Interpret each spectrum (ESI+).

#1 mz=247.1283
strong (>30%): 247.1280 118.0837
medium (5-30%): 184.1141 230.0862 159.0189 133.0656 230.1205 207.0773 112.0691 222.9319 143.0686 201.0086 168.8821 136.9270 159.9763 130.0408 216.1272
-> The ion is C10H19N2O5+. This scan alone may not settle the call. RT = 0.6 min

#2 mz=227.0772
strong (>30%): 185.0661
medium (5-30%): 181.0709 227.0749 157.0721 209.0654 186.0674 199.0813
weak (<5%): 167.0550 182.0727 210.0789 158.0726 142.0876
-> Likely 5-Acetylamino-6-formylamino-3-methyluracil, CC(=O)Nc1c(NC=O)[nH]c(=O)n(C)c1=O (C8H10N4O4, [M+H]+). Class: Organonitrogen compounds. (p = 0.79). RT = 0.4 min.
Peak assignments: 227.0749 C8H11N4O4+ (precursor); 209.0654 C8H9N4O3+ (loss of H2O); 199.0813 C7H11N4O3+ (loss of CO); 185.0661 C6H9N4O3+ (loss of C2H2O); 181.0709 C7H9N4O2+ (loss of CH2O2); 157.0721 C5H9N4O2+ (loss of C3H2O2)
Candidates for C8H10N4O4 [M+H]+, with the chance of each: 5-Acetylamino-6-formylamino-3-methyluracil, CC(=O)Nc1c(NC=O)[nH]c(=O)n(C)c1=O (0.79); other (0.21)

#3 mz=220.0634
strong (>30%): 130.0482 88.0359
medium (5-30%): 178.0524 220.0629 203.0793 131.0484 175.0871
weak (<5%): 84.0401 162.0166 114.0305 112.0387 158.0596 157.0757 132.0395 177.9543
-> Best ion formula, uncertain: C8H14NO4S+. Class: Carboxylic acids and derivatives. This ion alone may not settle the call. (p = 0.68). RT = 0.5 min.
Peak assignments: 220.0629 C8H14NO4S+ (precursor); 178.0524 C6H12NO3S+ (loss of C2H2O); 130.0482 C5H8NO3+ (loss of C3H6OS)

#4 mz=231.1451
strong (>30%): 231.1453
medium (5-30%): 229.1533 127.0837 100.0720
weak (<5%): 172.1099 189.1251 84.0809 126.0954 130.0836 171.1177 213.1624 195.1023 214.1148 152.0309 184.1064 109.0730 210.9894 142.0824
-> Best ion formula, uncertain: C9H19N4O3+. The call may need more than this one scan. RT = 0.4 min

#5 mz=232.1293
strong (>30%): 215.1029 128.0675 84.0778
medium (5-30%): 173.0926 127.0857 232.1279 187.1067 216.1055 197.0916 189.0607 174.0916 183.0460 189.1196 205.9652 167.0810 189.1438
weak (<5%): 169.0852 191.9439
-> [M+H]+ of C9H17N3O4; best candidate, uncertain: N-acetylhomocitrulline, CC(=O)NC(CCCCNC(N)=O)C(=O)O. Class: Carboxylic acids and derivatives. (p = 0.54). RT = 0.5 min.
Peak assignments: 232.1279 C9H18N3O4+ (precursor); 215.1029 C9H15N2O4+ (loss of NH3); 197.0916 C9H13N2O3+ (loss of H2O + NH3); 187.1067 C8H15N2O3+ (loss of CH3NO); 173.0926 C7H13N2O3+ (loss of C2H5NO); 167.0810 C8H11N2O2+ (loss of CH7NO2); 127.0857 C6H11N2O+ (loss of C3H7NO3)
Candidates, with the chance of each: N-acetylhomocitrulline, CC(=O)NC(CCCCNC(N)=O)C(=O)O as [M+H]+ (0.54); N-[4-(2,5-dioxo-1,3-oxazolidin-4-yl)butyl]acetamide, CC(=O)NCCCCC1NC(=O)OC1=O as [M+NH4]+ (0.04); (5-acetamido-6-amino-6-oxohexyl)carbamic acid, CC(=O)NC(CCCCNC(=O)O)C(N)=O as [M+H]+ (0.03); other (0.39)

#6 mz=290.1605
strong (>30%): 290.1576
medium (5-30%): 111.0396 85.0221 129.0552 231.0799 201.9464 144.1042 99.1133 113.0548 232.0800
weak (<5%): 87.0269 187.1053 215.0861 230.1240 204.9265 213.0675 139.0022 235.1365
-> The ion is C13H24NO6+. This scan alone may not settle the call. RT = 0.8 min

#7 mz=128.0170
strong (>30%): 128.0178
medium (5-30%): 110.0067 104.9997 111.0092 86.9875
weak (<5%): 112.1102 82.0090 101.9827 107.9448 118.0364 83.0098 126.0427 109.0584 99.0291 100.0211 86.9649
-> Losses from the precursor: H2O to 110.0067. RT = 0.2 min

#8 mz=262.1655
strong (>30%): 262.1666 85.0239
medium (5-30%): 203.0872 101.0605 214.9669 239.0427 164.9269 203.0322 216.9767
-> Best ion formula, uncertain: C12H24NO5+. RT = 0.9 min

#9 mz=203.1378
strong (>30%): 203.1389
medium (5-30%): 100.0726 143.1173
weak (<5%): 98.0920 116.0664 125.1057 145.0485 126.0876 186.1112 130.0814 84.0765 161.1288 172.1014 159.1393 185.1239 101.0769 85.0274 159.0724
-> Best ion formula, uncertain: C9H19N2O3+. RT = 0.3 min

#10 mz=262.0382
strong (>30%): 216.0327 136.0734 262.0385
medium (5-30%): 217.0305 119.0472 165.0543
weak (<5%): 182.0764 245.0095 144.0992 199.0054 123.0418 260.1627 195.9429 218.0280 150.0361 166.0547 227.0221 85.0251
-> Likely tyrosine O-sulfate, NC(Cc1ccc(OS(=O)(=O)O)cc1)C(=O)O (C9H11NO6S, [M+H]+). Class: Carboxylic acids and derivatives. (p = 0.74). RT = 0.4 min.
Peak assignments: 262.0385 C9H12NO6S+ (precursor); 245.0095 C9H9O6S+ (loss of NH3); 216.0327 C8H10NO4S+ (loss of CH2O2); 165.0543 C9H9O3+ (loss of H3NO3S); 136.0734 C8H10NO+ tyrosine immonium; 119.0472 C8H7O+ (loss of CH5NO5S)
Candidates for C9H11NO6S [M+H]+, with the chance of each: tyrosine O-sulfate, NC(Cc1ccc(OS(=O)(=O)O)cc1)C(=O)O (0.74); other (0.26)

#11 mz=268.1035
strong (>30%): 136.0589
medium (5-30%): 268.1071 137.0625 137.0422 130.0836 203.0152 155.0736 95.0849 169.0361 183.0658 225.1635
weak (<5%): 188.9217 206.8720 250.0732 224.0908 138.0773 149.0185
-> Likely Adenosine, Nc1ncnc2c1ncn2C1OC(CO)C(O)C1O (C10H13N5O4, [M+H]+). (p = 0.78). RT = 0.4 min.
Peak assignments: 136.0589 C4H10NO4+ (loss of C6H4N4); 95.0849 C7H11+ (loss of C3H3N5O4)
Candidates for C10H13N5O4 [M+H]+, with the chance of each: Adenosine, Nc1ncnc2c1ncn2C1OC(CO)C(O)C1O (0.78); other (0.22)

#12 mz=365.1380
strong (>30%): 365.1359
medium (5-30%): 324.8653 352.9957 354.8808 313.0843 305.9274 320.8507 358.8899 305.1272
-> The ion is C20H22NaO5+. This ion alone may not settle the call. RT = 0.2 min

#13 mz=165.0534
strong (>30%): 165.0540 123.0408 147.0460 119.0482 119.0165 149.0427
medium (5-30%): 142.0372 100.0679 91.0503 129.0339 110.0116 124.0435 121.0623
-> Best ion formula, uncertain: C9H9O3+. RT = 0.4 min

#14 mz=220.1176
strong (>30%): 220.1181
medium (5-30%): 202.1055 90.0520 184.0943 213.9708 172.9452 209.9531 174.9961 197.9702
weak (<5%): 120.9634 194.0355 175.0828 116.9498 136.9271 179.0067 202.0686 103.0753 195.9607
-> Likely formula C9H17NO5 ([M+H]+, ion C9H18NO5+). RT = 0.9 min

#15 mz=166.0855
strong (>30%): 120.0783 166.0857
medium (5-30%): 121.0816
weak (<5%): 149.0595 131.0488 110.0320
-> Best ion formula, uncertain: C9H12NO2+. This scan alone may not settle the call. RT = 0.6 min

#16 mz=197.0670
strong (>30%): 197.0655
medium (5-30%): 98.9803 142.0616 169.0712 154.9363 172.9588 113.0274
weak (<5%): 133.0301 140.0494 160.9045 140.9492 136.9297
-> The ion is C7H9N4O3+. This scan alone may not settle the call. RT = 0.9 min

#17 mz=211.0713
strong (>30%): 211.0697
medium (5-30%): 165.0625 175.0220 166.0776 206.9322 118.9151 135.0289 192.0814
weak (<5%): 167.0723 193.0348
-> The ion is C9H11N2O4+. This scan alone may not settle the call. RT = 0.7 min

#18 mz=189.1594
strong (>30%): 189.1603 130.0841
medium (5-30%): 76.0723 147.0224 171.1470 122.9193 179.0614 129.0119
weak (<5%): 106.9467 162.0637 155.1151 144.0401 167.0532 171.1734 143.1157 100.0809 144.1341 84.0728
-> The ion is C9H21N2O2+. This scan alone may not settle the call. RT = 0.2 min

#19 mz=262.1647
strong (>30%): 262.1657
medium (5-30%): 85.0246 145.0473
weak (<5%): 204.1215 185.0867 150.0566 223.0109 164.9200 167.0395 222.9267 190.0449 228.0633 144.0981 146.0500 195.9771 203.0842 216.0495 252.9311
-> Best ion formula, uncertain: C12H24NO5+. This scan alone may not settle the call. RT = 0.5 min

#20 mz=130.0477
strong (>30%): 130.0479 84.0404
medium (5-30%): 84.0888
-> Best ion formula, uncertain: C3H9NNaO3+. This scan alone may not settle the call. (p = 0.87). RT = 0.5 min.
Peak assignments: 130.0479 C3H9NNaO3+ (precursor); 84.0404 C2H7NNaO+ (loss of CH2O2)

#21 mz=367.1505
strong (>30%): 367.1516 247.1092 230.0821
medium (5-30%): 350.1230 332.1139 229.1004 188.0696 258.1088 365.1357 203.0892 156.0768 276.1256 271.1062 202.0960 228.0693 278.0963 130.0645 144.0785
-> Tentatively Tryptophan 2-C-mannoside, NC(Cc1c(C2OC(CO)C(O)C(O)C2O)[nH]c2ccccc12)C(=O)O or a related isomer (C17H22N2O7, [M+H]+). (p = 0.65). RT = 0.6 min.
Peak assignments: 367.1516 C17H23N2O7+ (precursor); 350.1230 C17H20NO7+ (loss of NH3); 332.1139 C17H18NO6+ (loss of H2O + NH3); 271.1062 C15H15N2O3+ (loss of C2H8O4); 247.1092 C13H15N2O3+ (loss of C4H8O4); 229.1004 C6H17N2O7+ (loss of C11H6); 203.0892 C9H15O5+ (loss of C8H8N2O2); 188.0696 C11H10NO2+ (loss of C6H13NO5); 144.0785 C10H10N+; 130.0645 C9H8N+
Candidates for C17H22N2O7 [M+H]+, with the chance of each: Tryptophan 2-C-mannoside, NC(Cc1c(C2OC(CO)C(O)C(O)C2O)[nH]c2ccccc12)C(=O)O (0.39); O=C(O)C1Cc2c([nH]c3ccccc23)C(C(O)C(O)C(O)C(O)CO)N1 (0.09); other (0.52)

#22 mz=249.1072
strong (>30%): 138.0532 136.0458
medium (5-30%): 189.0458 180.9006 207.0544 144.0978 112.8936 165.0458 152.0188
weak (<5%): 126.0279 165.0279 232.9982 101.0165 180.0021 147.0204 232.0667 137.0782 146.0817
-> Best ion formula, uncertain: C8H14N6NaO2+. This scan alone may not settle the call. (p = 0.70). RT = 0.2 min

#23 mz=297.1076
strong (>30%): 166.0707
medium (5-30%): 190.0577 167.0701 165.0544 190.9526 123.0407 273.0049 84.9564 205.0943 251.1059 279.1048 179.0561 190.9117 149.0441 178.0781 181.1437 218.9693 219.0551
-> Tentative formulas, best first: C13H17N2O6+ (score 0.69, explains 51%). If right, neutral C13H16N2O6, [M+H]+. If C13H17N2O6+: peaks explained: 167.0701 C9H11O3+, 166.0707 C5H12NO5+, 165.0544 C9H9O3+, 149.0441 C5H9O5+, 123.0407 C2H7N2O4+. RT = 0.6 min

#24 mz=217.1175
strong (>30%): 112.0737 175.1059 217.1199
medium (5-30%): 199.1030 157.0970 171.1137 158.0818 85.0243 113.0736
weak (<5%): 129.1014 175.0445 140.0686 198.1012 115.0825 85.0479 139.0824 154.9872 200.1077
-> Likely 2,5-Bis(acetylamino)pentanoic acid, CC(=O)NCCCC(NC(C)=O)C(=O)O (C9H16N2O4, [M+H]+). Class: Carboxylic acids and derivatives. (p = 0.86). RT = 0.5 min.
Peak assignments: 217.1199 C9H17N2O4+ (precursor); 175.1059 C7H15N2O3+ (loss of C2H2O); 171.1137 C8H15N2O2+ (loss of CH2O2); 158.0818 C7H12NO3+ (loss of C2H5NO); 157.0970 C7H13N2O2+ (loss of C2H4O2); 129.1014 C6H13N2O+ (loss of C3H4O3); 112.0737 C6H10NO+ (loss of C3H7NO3)
Candidates for C9H16N2O4 [M+H]+, with the chance of each: 2,5-Bis(acetylamino)pentanoic acid, CC(=O)NCCCC(NC(C)=O)C(=O)O (0.86); other (0.14)

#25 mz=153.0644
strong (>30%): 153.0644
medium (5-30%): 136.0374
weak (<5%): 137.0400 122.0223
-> Likely formula C7H8N2O2 ([M+H]+, ion C7H9N2O2+). This scan alone may not settle the call. (p = 0.81). RT = 0.4 min.
Peak assignments: 153.0644 C7H9N2O2+ (precursor); 136.0374 C7H6NO2+ (loss of NH3)
Candidates for C7H8N2O2 [M+H]+, with the chance of each: N1-Methyl-4-pyridone-3-carboxamide, Cn1ccc(=O)c(C(N)=O)c1 (0.25); 1,5,6,7-tetrahydrocyclopenta[d]pyrimidine-2,4-dione, O=c1[nH]c2c(c(=O)[nH]1)CCC2 (0.03); other (0.72)

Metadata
Sample origin: Homo sapiens
MS platform: maXis
Sample metadata: clinical group: healthy; material: urine
Project: DrugMetabolism
